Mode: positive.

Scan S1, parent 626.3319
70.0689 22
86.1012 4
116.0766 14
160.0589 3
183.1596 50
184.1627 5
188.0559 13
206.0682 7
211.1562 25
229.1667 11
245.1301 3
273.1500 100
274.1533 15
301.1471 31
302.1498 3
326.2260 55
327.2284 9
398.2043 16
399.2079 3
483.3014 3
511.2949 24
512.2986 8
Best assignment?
Ion C31H44N7O7+, likely [M+H]+ of C31H43N7O7; structure open. This scan alone may not settle the call. Eluted at 470 s.
Annotated peaks: m/z 188.0559 C7H10NO5+ | m/z 206.0682 C8H8N5O2+ | m/z 211.1562 C10H19N4O+ | m/z 273.1500 C17H21O3+ | m/z 301.1471 C7H21N6O7+ | m/z 326.2260 C22H30O2+• | m/z 398.2043 C17H28N5O6+

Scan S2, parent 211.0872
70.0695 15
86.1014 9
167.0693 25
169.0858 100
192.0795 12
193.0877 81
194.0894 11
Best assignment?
Ion formula C13H11N2O+; adduct and structure open. This scan alone may not settle the call. Eluted at 451 s.

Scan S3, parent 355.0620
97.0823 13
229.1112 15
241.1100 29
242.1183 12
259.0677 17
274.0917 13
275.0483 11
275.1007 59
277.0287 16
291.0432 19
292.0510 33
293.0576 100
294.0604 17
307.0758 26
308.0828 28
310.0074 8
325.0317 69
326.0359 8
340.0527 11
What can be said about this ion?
Tentative composition C15H19N2O2S3+. This scan alone may not settle the call. Eluted at 476 s.

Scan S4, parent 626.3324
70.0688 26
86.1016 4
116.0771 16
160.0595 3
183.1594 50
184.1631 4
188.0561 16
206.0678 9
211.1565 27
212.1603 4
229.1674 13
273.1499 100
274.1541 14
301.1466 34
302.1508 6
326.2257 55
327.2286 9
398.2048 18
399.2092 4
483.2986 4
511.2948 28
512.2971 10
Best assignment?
Ion C31H44N7O7+, likely [M+H]+ of C31H43N7O7; structure open. This scan alone may not settle the call. Eluted at 471 s.
Annotated peaks: m/z 188.0561 C7H10NO5+ | m/z 206.0678 C8H8N5O2+ | m/z 211.1565 C10H19N4O+ | m/z 273.1499 C17H21O3+ | m/z 326.2257 C22H30O2+• | m/z 398.2048 C17H28N5O6+ | m/z 483.2986 C27H39N4O4+

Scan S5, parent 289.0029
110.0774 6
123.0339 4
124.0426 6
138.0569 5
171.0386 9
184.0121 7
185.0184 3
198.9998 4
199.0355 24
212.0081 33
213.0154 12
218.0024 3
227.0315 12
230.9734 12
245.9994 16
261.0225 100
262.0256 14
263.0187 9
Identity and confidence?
Ion formula C11H13O3S3+; adduct and structure open. This scan alone may not settle the call. Some main peaks are unassigned, so the spectrum may be mixed. Eluted at 444 s.

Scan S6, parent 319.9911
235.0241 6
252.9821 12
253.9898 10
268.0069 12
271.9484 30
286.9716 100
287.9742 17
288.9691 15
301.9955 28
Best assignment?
Likely inorganic or metal-containing ion. Eluted at 492 s.

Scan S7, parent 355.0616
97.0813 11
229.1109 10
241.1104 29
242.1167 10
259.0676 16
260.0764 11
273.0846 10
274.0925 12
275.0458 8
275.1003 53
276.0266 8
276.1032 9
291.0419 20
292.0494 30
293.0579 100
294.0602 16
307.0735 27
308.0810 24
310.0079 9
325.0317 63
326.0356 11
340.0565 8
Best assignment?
Tentative composition C15H19N2O2S3+. This scan alone may not settle the call. Eluted at 480 s.

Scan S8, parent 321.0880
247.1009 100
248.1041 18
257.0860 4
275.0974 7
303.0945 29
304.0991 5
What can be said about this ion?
Ion formula C18H13N2O4+; adduct and structure open. This scan alone may not settle the call. Eluted at 457 s.
Annotated peaks: m/z 247.1009 C17H13NO+•

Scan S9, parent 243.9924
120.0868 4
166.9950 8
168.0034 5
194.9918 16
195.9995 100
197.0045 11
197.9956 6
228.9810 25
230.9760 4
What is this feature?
Ion formula C9H10NOS3+; adduct and structure open. This scan alone may not settle the call. Eluted at 469 s.

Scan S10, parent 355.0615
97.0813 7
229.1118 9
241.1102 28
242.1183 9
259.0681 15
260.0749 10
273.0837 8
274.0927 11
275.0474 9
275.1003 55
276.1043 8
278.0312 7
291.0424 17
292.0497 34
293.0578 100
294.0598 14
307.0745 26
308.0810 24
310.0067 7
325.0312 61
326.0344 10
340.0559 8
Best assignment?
Tentative composition C15H19N2O2S3+. This scan alone may not settle the call. Eluted at 478 s.

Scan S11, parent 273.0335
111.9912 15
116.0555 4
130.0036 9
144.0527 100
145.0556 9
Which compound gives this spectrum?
Ion formula C13H9N2O3S+; adduct and structure open. This scan alone may not settle the call. Eluted at 448 s.

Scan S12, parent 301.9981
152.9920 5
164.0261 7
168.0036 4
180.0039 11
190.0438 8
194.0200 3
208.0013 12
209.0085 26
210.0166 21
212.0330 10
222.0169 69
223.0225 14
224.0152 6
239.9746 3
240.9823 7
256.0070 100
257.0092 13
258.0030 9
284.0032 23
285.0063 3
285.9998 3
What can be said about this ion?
Ion formula C11H12NO3S3+; adduct and structure open. This scan alone may not settle the call. Eluted at 430 s.

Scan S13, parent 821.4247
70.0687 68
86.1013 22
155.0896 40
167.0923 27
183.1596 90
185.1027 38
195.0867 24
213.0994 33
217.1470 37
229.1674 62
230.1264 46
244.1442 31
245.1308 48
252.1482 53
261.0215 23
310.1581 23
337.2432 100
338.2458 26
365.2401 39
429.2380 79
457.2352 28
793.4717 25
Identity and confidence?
Ion C41H57N8O10+, likely [M+H]+ of C41H56N8O10; structure open. This scan alone may not settle the call. Eluted at 452 s.
Annotated peaks: m/z 195.0867 C7H15O6+ | m/z 213.0994 C8H13N4O3+ | m/z 217.1470 C14H19NO+• | m/z 230.1264 C8H16N5O3+ | m/z 244.1442 C12H16N6+• | m/z 252.1482 C13H20N2O3+• | m/z 310.1581 C20H22O3+• | m/z 365.2401 C15H33N4O6+ | m/z 429.2380 C20H29N8O3+

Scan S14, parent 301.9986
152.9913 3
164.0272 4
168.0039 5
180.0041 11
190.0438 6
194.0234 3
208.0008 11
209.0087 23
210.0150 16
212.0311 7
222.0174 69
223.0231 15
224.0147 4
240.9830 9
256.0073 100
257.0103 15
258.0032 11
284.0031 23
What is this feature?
Ion formula C11H12NO3S3+; adduct and structure open. This scan alone may not settle the call. Eluted at 428 s.

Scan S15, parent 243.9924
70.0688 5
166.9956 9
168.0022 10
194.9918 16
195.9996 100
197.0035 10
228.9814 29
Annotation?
Ion formula C9H10NOS3+; adduct and structure open. This scan alone may not settle the call. Eluted at 468 s.

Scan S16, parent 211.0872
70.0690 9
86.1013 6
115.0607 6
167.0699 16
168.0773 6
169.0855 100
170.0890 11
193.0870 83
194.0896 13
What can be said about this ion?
Ion formula C13H11N2O+; adduct and structure open. This scan alone may not settle the call. Eluted at 453 s.

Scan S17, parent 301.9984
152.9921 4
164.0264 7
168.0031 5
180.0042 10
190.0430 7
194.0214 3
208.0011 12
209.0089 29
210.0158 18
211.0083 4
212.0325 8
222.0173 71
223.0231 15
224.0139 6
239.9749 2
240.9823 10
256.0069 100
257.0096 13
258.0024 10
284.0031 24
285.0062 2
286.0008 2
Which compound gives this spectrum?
Ion formula C11H12NO3S3+; adduct and structure open. This scan alone may not settle the call. Eluted at 431 s.

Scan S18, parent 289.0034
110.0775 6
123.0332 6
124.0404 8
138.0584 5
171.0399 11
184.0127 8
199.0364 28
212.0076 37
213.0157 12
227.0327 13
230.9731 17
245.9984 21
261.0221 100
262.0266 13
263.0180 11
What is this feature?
Ion formula C11H13O3S3+; adduct and structure open. This scan alone may not settle the call. Some main peaks are unassigned, so the spectrum may be mixed. Eluted at 443 s.

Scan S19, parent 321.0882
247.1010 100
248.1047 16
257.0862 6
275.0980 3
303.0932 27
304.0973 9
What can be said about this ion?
Ion formula C18H13N2O4+; adduct and structure open. This scan alone may not settle the call. Eluted at 456 s.

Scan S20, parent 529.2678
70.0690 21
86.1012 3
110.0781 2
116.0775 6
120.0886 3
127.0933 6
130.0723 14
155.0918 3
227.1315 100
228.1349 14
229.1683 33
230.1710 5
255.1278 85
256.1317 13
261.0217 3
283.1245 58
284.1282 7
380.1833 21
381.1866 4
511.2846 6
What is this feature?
Ion C27H37N4O7+, likely [M+H]+ of C27H36N4O7; structure open. Another ion of the same compound would help confirm this. Eluted at 430 s.
Annotated peaks: m/z 227.1315 C15H17NO+• | m/z 283.1245 C20H15N2+ | m/z 380.1833 C18H26N3O6+

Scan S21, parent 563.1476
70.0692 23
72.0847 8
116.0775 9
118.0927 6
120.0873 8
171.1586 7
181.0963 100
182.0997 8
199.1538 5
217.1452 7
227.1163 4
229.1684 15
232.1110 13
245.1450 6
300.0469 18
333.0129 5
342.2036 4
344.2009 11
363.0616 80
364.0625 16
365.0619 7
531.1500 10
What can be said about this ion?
Formula: undetermined. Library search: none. Eluted at 457 s.

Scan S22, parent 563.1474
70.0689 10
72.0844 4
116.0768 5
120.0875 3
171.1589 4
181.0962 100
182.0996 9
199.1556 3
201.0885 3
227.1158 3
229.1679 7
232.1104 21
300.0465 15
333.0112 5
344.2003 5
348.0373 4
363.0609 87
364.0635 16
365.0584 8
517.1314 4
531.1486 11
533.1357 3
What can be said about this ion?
Formula: undetermined. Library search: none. Eluted at 461 s.

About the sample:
Organism: Burkholderia
Instrument: impact
Medium: LB
Genotype: wild type
Strain: Burkholderia cenocepacia J2315
Extract: solid-phase extraction
Title: Burkholderia trimethoprim LB
